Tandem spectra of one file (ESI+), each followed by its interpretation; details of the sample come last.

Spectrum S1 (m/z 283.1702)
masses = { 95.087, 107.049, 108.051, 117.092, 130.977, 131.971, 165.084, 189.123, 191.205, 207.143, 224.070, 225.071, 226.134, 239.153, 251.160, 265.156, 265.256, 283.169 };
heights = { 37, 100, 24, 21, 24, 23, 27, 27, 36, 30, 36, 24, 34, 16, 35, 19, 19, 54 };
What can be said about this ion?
Ion formula probably C19H23O2+. This scan alone may not settle the call. Some main peaks are unassigned, so the spectrum may be mixed. RT = 4.5 min

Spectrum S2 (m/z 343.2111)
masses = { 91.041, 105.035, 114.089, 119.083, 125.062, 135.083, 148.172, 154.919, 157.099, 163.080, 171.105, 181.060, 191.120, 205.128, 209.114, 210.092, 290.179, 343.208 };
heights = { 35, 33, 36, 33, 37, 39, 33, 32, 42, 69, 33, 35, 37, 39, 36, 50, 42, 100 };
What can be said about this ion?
Ion formula probably C13H31N2O8+. This spectrum alone may not be enough to confirm it. RT = 4.5 min

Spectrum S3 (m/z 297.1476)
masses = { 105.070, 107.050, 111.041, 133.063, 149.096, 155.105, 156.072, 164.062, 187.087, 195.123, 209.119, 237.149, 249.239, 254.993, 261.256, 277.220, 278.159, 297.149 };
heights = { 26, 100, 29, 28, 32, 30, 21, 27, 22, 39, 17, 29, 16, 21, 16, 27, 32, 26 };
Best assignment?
Ion formula probably C19H21O3+. This scan alone may not settle the call. RT = 4.6 min

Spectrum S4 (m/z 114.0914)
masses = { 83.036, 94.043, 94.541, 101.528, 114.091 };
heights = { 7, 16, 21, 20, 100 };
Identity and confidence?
Ion formula probably C6H12NO+. RT = 4.6 min

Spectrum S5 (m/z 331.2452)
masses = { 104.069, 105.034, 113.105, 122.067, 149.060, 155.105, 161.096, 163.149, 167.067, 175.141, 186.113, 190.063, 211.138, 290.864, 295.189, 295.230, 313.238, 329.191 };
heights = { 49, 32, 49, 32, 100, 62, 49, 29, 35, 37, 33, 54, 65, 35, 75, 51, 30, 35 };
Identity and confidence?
By mass alone: 163.149 C12H19+, 104.069 C4H10NO2+. No confident formula. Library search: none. RT = 4.6 min

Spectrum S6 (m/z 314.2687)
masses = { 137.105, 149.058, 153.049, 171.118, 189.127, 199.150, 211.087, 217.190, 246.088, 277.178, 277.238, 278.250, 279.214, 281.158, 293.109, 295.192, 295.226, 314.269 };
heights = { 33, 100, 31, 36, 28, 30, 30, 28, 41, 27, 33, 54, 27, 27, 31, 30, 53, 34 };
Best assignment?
Ion formula probably C18H36NO3+. Some main peaks are unassigned, so the spectrum may be mixed. RT = 4.7 min

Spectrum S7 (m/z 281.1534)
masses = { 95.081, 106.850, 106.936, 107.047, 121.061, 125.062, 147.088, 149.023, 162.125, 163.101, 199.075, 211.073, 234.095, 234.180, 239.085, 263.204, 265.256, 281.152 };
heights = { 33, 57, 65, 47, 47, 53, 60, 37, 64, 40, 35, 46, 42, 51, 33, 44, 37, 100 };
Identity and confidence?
Ion formula probably C19H21O2+. This scan alone may not settle the call. Some main peaks are unassigned, so the spectrum may be mixed. RT = 4.7 min

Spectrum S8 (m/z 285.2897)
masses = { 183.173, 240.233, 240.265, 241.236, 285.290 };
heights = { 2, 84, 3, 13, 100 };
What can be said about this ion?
Neutral losses: C2H7N to 240.233. Likely formula C17H36N2O ([M+H]+, ion C17H37N2O+). This scan alone may not settle the call. Confidence 0.89. RT = 4.8 min.
Ranked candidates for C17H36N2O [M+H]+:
  N-[2-(dimethylamino)ethyl]tridecanamide, CCCCCCCCCCCCC(=O)NCCN(C)C (11%)
  N-[3-(Dimethylamino)propyl]dodecanamide, CCCCCCCCCCCC(=O)NCCCN(C)C (7%)
  N-[3-(ethylamino)propyl]dodecanamide, CCCCCCCCCCCC(=O)NCCCNCC (6%)
  N-[2-(ethylamino)ethyl]tridecanamide, CCCCCCCCCCCCC(=O)NCCNCC (3%)
  something else (73%)

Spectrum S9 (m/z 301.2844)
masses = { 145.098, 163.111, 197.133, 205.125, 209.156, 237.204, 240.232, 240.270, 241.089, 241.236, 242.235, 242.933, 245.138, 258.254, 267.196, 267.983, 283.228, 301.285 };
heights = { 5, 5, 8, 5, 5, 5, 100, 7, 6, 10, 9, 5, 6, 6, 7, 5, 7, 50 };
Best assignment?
Likely formula C17H36N2O2 ([M+H]+, ion C17H37N2O2+). This scan alone may not settle the call. Confidence 0.78. RT = 4.8 min.
Ranked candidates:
  lauramidopropyl dimethylamine oxide, CCCCCCCCCCCC(=O)NCCC[N+](C)(C)[O-] as [M+H]+ (23%)
  N-[3-(2-aminoethoxy)propyl]dodecanamide, CCCCCCCCCCCC(=O)NCCCOCCN as [M+H]+ (6%)
  3-(dodecanoylamino)propyl-hydroxy-dimethylazanium, CCCCCCCCCCCC(=O)NCCC[N+](C)(C)O as [M]+ (5%)
  N-[3-(1-hydroxyethylamino)propyl]dodecanamide, CCCCCCCCCCCC(=O)NCCCNC(C)O as [M+H]+ (4%)
  N-[3-(2-hydroxyethylamino)propyl]dodecanamide, CCCCCCCCCCCC(=O)NCCCNCCO as [M+H]+ (4%)
  something else (58%)

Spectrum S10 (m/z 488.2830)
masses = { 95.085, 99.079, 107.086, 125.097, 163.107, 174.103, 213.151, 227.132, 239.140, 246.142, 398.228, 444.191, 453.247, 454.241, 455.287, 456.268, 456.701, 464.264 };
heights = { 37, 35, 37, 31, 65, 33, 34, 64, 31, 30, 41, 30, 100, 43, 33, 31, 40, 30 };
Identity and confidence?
Neutral losses: H2O + NH3 to 453.247. By mass alone: 125.097 C8H13O+, 107.086 C8H11+. No confident formula. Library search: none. RT = 4.9 min

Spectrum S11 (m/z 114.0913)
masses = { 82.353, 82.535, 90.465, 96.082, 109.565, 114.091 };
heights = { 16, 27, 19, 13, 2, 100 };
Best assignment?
The ion is C6H12NO+. This scan alone may not settle the call. RT = 4.9 min

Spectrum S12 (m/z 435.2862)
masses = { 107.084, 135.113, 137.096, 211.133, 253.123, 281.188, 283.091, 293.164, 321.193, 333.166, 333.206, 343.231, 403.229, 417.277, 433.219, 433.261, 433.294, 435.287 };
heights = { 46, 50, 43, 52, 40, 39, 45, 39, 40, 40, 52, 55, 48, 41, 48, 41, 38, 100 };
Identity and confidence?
Neutral losses: H2O to 417.277. No confident formula. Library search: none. RT = 4.9 min

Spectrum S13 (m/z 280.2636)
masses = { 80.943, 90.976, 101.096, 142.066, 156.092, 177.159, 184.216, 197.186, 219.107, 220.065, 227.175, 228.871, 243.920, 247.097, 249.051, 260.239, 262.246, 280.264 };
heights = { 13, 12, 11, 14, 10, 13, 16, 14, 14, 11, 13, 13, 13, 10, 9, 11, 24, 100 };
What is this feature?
Ion formula probably C18H34NO+. This scan alone may not settle the call. Some main peaks are unassigned, so the spectrum may be mixed. RT = 5.0 min

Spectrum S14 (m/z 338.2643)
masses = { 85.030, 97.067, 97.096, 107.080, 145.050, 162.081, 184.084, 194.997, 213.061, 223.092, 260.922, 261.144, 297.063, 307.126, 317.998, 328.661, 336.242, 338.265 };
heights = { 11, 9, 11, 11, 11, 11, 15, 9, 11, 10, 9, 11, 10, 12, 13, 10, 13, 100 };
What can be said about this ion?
Ion formula probably C18H37NNaO3+. Another ion of the same compound would help confirm this. RT = 5.0 min

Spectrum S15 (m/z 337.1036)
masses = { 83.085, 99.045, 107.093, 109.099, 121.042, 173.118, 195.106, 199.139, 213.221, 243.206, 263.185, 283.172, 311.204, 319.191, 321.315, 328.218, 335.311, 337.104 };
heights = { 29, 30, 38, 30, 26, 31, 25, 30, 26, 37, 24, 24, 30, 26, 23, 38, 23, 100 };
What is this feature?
Ion formula probably C18H18NaO5+. Another ion of the same compound would help confirm this. Some main peaks are unassigned, so the spectrum may be mixed. RT = 5.1 min

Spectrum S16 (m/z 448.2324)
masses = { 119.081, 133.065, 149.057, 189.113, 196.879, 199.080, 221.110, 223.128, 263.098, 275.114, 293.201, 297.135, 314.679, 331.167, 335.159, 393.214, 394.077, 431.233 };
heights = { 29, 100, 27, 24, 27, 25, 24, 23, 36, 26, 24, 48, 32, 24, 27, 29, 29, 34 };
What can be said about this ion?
Ion formula probably C24H34NO7+. Another ion of the same compound would help confirm this. RT = 5.1 min

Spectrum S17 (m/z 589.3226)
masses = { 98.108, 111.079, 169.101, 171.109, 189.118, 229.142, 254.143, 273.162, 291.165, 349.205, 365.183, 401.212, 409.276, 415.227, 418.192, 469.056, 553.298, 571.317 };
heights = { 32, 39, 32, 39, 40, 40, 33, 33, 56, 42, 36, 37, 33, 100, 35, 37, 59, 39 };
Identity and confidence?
Neutral losses: 2 H2O to 553.298. Ion formula probably C29H49O12+. Another ion of the same compound would help confirm this. Some main peaks are unassigned, so the spectrum may be mixed. RT = 5.2 min

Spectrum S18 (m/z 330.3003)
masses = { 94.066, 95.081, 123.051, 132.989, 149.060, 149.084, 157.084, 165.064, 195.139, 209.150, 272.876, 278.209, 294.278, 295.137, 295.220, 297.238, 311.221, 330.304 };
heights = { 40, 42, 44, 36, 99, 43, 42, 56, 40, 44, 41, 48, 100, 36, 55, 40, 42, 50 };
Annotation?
Neutral losses: 2 H2O to 294.278. By mass alone: 94.066 C6H8N+. No confident formula. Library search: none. RT = 5.2 min

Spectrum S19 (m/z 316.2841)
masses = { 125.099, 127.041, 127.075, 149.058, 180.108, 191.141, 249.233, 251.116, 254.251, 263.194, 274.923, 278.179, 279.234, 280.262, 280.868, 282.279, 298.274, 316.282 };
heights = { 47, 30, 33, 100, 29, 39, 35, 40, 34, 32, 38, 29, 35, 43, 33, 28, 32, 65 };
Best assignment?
Neutral losses: H2O to 298.274, 2 H2O to 280.262. Fragments: 298.274 C18H36NO2+, 280.262 C18H34NO+, 127.075 C7H11O2+. Ion formula probably C18H38NO3+. Some main peaks are unassigned, so the spectrum may be mixed. RT = 5.2 min

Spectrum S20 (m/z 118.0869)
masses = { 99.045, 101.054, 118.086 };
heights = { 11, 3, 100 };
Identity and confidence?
Ion formula probably C5H12NO2+. This scan alone may not settle the call. RT = 5.3 min

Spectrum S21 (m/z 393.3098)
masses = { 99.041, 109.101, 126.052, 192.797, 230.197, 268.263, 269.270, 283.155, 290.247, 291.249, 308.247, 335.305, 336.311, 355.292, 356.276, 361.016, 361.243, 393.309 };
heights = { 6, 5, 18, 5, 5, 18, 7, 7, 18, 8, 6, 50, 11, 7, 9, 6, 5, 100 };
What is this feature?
Peaks explained: 268.263 C17H34NO+, 126.052 C4H9NNaO2+, 99.041 C3H8NaO2+. [M+Na]+ of C21H42N2O3; a weak lead is Myristamidopropyl betaine, CCCCCCCCCCCCCC(=O)NCCC[N+](C)(C)CC(=O)[O-] or something close to it. Confidence 0.60. RT = 5.3 min.
Ranked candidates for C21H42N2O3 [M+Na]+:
  Myristamidopropyl betaine, CCCCCCCCCCCCCC(=O)NCCC[N+](C)(C)CC(=O)[O-] (60%)
  something else (40%)

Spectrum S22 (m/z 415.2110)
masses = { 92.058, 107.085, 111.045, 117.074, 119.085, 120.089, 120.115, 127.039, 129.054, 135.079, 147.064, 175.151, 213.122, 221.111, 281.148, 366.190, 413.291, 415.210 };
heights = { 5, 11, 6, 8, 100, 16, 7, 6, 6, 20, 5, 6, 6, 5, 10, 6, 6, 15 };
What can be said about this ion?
Peaks explained: 129.054 C6H9O3+, 119.085 C9H11+, 111.045 C6H7O2+, 107.085 C8H11+. Likely formula C24H30O6 ([M+H]+, ion C24H31O6+). Confidence 0.81. RT = 5.4 min

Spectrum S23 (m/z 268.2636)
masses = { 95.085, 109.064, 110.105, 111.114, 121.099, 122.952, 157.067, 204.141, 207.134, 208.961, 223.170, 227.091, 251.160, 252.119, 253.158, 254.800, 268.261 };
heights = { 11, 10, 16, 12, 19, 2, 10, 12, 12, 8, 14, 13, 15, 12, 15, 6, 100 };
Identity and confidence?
Ion formula probably C17H34NO+. This scan alone may not settle the call. RT = 5.4 min

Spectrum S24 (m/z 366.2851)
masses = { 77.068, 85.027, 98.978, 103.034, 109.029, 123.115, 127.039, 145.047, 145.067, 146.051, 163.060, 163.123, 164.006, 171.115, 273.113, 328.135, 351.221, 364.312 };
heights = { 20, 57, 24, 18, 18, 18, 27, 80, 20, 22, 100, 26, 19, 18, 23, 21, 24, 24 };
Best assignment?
Ion formula probably C18H40NO6+. Some main peaks are unassigned, so the spectrum may be mixed. RT = 5.4 min

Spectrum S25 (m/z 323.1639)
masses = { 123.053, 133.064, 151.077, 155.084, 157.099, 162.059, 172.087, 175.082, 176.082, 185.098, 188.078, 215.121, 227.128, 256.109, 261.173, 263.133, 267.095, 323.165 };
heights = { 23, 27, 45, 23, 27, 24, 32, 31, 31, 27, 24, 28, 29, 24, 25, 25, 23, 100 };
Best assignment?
The ion is C21H23O3+. This scan alone may not settle the call. Some main peaks are unassigned, so the spectrum may be mixed. RT = 5.4 min

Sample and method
Organism or sample type: Homo sapiens
MS platform: maXis
Study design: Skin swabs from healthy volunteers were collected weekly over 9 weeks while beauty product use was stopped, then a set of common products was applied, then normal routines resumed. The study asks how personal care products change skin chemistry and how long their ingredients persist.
Clinical group: healthy
Treatment: personal products resumed
Time: week 9
Material: skin swab, Foot
Method: C18 positive ESI, maXis Q-TOF
Data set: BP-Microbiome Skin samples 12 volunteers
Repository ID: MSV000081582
